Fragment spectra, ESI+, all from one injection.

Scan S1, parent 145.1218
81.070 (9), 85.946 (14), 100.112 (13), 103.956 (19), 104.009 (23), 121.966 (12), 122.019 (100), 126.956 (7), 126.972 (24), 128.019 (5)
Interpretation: Ion C8H17O2+, likely [M+H]+ of C8H16O2; structure open. Some main peaks are unassigned, so the spectrum may be mixed. Eluted at 900 s.

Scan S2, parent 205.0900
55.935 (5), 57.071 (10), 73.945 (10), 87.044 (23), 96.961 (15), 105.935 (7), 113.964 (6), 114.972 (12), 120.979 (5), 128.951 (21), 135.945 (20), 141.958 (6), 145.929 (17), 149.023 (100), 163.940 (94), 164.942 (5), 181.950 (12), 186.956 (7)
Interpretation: By mass alone: 87.044 C4H7O2+, 57.071 C4H9+. No formula scored well. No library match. Eluted at 887 s.

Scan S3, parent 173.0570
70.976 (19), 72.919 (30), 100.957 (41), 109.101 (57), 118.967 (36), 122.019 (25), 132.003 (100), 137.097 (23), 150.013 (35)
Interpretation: Best ion formula, uncertain: C6H14KO3+. Another ion of the same compound would help confirm this. Eluted at 850 s.

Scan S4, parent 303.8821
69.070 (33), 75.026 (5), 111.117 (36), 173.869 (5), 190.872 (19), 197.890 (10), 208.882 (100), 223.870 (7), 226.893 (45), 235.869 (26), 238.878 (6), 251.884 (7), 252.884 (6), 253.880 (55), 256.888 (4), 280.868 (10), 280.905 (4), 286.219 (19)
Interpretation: Reads as inorganic or metal-containing ion. Eluted at 858 s.

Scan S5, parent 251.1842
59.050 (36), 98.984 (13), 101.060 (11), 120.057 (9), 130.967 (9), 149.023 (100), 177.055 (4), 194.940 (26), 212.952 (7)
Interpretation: By mass alone: 59.050 C3H7O+. No formula scored well. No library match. Eluted at 887 s.

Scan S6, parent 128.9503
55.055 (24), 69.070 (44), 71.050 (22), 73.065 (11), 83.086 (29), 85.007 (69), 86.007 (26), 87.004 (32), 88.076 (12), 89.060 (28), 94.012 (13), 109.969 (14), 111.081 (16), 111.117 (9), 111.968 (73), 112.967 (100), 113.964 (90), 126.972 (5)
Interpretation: No formula scored well. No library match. Eluted at 855 s.

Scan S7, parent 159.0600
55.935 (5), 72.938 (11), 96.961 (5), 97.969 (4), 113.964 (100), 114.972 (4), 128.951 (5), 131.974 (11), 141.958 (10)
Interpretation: Reads as inorganic or metal-containing ion. Eluted at 895 s.

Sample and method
Organisms in the study include: Bacteria, Fungi
Instrument: Q Exactive Plus
Study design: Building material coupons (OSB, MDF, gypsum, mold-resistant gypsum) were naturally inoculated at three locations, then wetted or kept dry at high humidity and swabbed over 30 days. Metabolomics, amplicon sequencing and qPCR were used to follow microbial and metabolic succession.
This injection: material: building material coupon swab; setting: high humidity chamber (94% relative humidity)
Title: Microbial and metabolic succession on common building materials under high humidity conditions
Keywords: metabolomics, built environment
